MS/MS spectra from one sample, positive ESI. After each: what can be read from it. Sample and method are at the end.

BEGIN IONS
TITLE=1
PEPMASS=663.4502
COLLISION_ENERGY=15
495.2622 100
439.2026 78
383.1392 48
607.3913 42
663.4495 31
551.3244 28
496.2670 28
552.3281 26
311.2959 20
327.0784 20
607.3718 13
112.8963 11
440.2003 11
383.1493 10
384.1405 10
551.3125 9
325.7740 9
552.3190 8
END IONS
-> The ion is C42H64O4P+. Observed at 1413 s.

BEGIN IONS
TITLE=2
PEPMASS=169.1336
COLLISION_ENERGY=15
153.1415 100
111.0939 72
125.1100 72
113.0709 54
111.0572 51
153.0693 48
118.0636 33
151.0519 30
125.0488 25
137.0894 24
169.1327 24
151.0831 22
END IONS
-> Mass differences fit C4H8 to 113.0709. Fragments with one fitting formula: 113.0709 C5H9N2O+. Observed at 1497 s.

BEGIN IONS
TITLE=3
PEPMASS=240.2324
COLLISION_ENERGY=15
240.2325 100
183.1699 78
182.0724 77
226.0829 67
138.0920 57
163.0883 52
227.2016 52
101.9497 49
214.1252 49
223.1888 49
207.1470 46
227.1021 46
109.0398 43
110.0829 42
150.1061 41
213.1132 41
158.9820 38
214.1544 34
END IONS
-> Ion formula probably C15H30NO+. This scan alone may not settle the call. Much of the strong signal is not assigned to this ion. The spectrum may be mixed. Observed at 1282 s.

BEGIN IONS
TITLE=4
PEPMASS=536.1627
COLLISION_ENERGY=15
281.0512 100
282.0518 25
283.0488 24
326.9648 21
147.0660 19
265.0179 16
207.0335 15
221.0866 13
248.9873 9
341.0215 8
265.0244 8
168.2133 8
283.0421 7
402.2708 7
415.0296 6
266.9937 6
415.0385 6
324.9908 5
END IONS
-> Likely siloxane background ion. Observed at 1396 s.

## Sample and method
MS platform: Waters SYNAPT G2-S
